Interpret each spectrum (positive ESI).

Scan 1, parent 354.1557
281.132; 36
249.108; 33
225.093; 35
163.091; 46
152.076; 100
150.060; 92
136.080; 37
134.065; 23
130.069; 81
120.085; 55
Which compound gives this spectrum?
Unknown. Observed at 3.2 min.

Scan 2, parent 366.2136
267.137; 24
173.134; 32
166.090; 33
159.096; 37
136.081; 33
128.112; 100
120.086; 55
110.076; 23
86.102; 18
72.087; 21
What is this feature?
Small ions: 173.134 C13H17+. Observed at 3.2 min.

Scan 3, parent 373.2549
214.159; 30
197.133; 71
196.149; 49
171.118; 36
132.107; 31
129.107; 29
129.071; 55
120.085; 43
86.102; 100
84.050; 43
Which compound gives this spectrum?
Small ions: 129.071 C10H9+. Observed at 3.2 min.

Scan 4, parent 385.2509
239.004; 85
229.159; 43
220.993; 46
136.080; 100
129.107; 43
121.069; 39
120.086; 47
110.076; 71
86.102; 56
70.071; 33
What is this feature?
Not annotated. Observed at 3.3 min.

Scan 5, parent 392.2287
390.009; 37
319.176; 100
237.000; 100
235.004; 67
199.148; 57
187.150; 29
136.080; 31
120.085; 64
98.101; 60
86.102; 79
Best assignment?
Unassigned. Observed at 3.5 min.

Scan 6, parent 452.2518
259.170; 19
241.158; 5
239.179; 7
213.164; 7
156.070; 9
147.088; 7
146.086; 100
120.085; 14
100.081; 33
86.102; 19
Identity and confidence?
Tentative composition C20H38NO10+. This spectrum alone may not be enough to confirm it. Some main peaks are unassigned, so the spectrum may be mixed. Observed at 3.6 min.

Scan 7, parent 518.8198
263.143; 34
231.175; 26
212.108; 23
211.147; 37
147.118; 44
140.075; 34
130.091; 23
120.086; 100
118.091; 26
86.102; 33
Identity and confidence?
Unassigned. Observed at 3.8 min.

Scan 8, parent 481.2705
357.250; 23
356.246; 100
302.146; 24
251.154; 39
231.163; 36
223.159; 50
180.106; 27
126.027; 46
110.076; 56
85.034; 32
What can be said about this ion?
No annotation. Observed at 3.9 min.

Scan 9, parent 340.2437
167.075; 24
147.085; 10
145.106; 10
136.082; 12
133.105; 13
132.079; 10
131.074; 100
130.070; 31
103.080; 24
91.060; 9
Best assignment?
Ranked ion formulas (unconfirmed): C18H34N3OS+ (60% of fragment height). Observed at 4.1 min.

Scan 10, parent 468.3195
466.293; 8
422.303; 7
345.181; 10
344.177; 13
213.164; 4 [C16H21+]
180.106; 16
157.085; 7
156.081; 100 [C11H10N+]
110.076; 46
86.102; 4
What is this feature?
Tentative composition C28H42N3O3+. This scan alone may not settle the call. Estimated probability 0.52. Observed at 4.2 min.
Structure candidates for C28H41N3O3 [M+H]+, most likely first: 13% CCC=CCC=CCC=CCC=CCC=CCCCCCC(=O)NC(Cc1ncc[nH]1)C(=O)O | 87% other

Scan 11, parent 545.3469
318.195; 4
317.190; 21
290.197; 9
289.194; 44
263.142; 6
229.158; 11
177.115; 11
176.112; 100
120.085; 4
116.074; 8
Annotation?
Ranked ion formulas (unconfirmed): C28H53N2O4S2+ (88% of fragment height). Observed at 4.3 min.

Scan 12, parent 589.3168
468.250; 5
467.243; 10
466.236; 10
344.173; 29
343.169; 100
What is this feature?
Ranked ion formulas (unconfirmed): C29H50O10P+ (96% of fragment height). Observed at 4.4 min.

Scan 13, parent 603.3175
341.174; 28
314.183; 16
313.179; 100
295.167; 10 [C15H23N2O4+]
264.146; 8
263.143; 37
228.092; 11
227.107; 15 [C15H15O2+]
200.096; 20
116.075; 13
Annotation?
Tentative composition C34H43N4O6+. This scan alone may not settle the call. Estimated probability 0.56. Observed at 4.6 min.

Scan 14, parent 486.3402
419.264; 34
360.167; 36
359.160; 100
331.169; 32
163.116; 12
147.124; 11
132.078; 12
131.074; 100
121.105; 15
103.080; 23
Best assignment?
Small ions: 147.124 C5H15N4O+. Observed at 4.6 min.

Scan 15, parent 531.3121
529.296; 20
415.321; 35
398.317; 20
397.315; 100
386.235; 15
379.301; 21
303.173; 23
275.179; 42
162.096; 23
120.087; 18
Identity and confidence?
Tentative composition C27H48O8P+. This scan alone may not settle the call. Observed at 4.8 min.

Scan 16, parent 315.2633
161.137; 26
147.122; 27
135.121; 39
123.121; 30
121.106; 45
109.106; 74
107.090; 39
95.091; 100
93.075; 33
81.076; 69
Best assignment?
Tentative composition C17H35N2O3+. This spectrum alone may not be enough to confirm it. Some main peaks are unassigned, so the spectrum may be mixed. Observed at 5.8 min.

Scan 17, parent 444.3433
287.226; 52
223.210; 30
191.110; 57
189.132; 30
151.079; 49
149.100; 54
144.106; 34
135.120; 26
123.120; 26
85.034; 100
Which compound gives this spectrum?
No confident match or formula. Observed at 6.0 min.

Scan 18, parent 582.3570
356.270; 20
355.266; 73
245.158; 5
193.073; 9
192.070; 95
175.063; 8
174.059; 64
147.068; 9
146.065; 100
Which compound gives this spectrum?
Tentative composition C30H50N3O6S+. The selected precursor is its M+2 isotope peak. Estimated probability 0.54. Observed at 6.3 min.

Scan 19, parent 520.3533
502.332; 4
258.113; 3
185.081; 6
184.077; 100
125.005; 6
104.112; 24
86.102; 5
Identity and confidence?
Ranked ion formulas (unconfirmed): C30H51NO4P+ (65% of fragment height). Top candidate: [M+H]+ of C30H50NO4P. Observed at 6.5 min.

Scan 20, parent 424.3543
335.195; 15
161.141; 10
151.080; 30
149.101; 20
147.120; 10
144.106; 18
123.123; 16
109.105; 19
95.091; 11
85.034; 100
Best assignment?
Small ions: 161.141 C6H17N4O+. Observed at 6.7 min.

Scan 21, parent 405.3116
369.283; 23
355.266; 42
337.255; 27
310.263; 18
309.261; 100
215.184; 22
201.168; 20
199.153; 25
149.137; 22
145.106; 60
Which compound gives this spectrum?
Tentative composition C27H42NaO+. Another ion of the same compound would help confirm this. Some main peaks are unassigned, so the spectrum may be mixed. Observed at 6.8 min.

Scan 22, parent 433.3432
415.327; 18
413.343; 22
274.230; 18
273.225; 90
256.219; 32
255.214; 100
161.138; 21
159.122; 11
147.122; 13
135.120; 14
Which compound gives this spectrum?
Unassigned. Observed at 7.2 min.

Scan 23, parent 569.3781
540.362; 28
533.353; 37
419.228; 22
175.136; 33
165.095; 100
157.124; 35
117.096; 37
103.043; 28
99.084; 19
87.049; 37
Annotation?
Small ions: 157.124 C9H17O2+. Observed at 7.4 min.

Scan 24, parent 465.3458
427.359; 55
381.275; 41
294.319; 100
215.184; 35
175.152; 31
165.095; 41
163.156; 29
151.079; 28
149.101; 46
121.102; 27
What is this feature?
Small ions: 163.156 C6H19N4O+, 121.102 C9H13+. Observed at 7.4 min.

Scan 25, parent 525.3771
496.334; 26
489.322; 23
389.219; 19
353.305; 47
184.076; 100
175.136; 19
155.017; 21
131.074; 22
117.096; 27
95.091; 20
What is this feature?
Tentative composition C26H55NO7P+. The selected precursor is its M+1 isotope peak. Observed at 7.4 min.

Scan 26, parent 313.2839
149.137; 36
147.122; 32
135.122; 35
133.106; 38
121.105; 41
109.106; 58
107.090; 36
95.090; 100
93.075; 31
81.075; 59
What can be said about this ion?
Tentative composition C18H37N2O2+. This scan alone may not settle the call. Some main peaks are unassigned, so the spectrum may be mixed. Observed at 7.7 min.

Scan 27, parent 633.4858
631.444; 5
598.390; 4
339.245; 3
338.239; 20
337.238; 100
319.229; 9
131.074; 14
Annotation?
Ranked ion formulas (unconfirmed): C37H65N2O6+ (70% of fragment height). Observed at 7.9 min.

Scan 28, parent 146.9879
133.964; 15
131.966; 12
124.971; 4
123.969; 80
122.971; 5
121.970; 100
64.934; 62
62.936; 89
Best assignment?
Likely inorganic or metal-containing ion. Estimated probability 0.80. Observed at 8.9 min.

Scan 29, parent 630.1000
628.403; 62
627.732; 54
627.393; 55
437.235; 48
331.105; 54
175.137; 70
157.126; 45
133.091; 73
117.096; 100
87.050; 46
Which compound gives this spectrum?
Likely siloxane background ion. This scan alone may not settle the call. Estimated probability 0.85. Observed at 9.0 min.

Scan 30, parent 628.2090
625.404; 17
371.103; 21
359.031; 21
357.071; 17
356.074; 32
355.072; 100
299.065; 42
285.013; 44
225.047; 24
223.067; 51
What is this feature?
Likely siloxane background ion. Estimated probability 0.95. Observed at 9.1 min.

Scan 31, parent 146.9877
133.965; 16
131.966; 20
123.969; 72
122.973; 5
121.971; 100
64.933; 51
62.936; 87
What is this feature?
Likely inorganic or metal-containing ion. Estimated probability 0.80. Observed at 9.4 min.

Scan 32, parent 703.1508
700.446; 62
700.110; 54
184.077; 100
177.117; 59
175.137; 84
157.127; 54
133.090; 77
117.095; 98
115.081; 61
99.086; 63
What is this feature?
Likely siloxane background ion. This scan alone may not settle the call. Estimated probability 0.93. Observed at 9.5 min.

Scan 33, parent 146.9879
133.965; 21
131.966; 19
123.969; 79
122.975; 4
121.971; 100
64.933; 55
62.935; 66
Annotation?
Likely inorganic or metal-containing ion. Estimated probability 0.80. Observed at 9.9 min.

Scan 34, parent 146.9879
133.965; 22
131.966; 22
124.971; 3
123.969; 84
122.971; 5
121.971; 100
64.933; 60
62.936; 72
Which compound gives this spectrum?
Likely inorganic or metal-containing ion. Estimated probability 0.80. Observed at 10.5 min.

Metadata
Organism: Mus musculus
Instrument: impact
Method: LC-MS C18 positive ESI, maXis Impact
Infection phase: post
Treatment: uninfected control
Time: day 49 post-infection
Latitude and longitude as deposited: 32.84 N, 117.26 W
Extract: 50% methanol
Material: feces
Health: healthy
Keywords: Chagas, fecal, Trypanosoma cruzi
